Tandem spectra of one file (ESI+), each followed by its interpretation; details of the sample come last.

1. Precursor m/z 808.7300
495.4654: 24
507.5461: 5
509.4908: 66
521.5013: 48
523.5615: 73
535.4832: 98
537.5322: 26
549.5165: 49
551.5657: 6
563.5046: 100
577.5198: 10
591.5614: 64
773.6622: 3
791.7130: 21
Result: Ion formula probably C50H98NO6+. Eluted at 4174 s.

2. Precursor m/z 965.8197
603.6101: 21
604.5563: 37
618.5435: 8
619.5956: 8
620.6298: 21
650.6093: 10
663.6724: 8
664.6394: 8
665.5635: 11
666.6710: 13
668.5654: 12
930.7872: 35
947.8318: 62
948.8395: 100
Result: Ion formula probably C61H109N2O6+. Another ion of the same compound would help confirm this. Eluted at 4191 s.

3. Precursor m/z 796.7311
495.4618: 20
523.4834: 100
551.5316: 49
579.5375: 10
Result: Ion formula C49H98NO6+; adduct and structure open. Eluted at 4194 s.

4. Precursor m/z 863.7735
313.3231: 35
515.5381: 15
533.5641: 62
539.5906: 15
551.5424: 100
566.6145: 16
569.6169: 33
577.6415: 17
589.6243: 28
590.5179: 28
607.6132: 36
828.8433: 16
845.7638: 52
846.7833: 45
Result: Ion formula probably C53H103N2O6+. Another ion of the same compound would help confirm this. Eluted at 4196 s.

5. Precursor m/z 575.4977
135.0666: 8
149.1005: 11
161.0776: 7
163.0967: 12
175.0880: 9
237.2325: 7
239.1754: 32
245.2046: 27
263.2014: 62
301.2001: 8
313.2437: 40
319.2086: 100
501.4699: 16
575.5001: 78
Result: Ion formula C37H67O4+; adduct and structure open. A better scan would help confirm this. Some main peaks are unassigned, so the spectrum may be mixed. Eluted at 4205 s.

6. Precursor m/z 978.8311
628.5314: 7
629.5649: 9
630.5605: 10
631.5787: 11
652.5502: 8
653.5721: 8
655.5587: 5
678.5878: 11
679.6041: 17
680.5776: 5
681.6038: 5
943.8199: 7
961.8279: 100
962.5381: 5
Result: Ion formula probably C63H110NO6+. The selected precursor is its M+2 isotope peak. Eluted at 4209 s.

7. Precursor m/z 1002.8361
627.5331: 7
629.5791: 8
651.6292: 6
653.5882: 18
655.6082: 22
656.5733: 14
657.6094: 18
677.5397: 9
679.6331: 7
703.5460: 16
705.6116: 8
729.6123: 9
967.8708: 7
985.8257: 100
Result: Ion formula C65H112NO6+; adduct and structure open. A better scan would help confirm this. Eluted at 4218 s.

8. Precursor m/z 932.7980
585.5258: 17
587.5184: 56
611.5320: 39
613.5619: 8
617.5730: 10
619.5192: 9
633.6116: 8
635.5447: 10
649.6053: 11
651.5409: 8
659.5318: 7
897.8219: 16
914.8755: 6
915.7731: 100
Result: Ion formula probably C61H106NO5+. Eluted at 4221 s.
Peak assignments: 915.7731 = C61H103O5+; 635.5447 = C39H73NO5+•; 633.6116 = C42H81O3+; 585.5258 = C42H67N+•

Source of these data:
Organism: Mus musculus
Material: lung
Strain: C57BL/6J
Method: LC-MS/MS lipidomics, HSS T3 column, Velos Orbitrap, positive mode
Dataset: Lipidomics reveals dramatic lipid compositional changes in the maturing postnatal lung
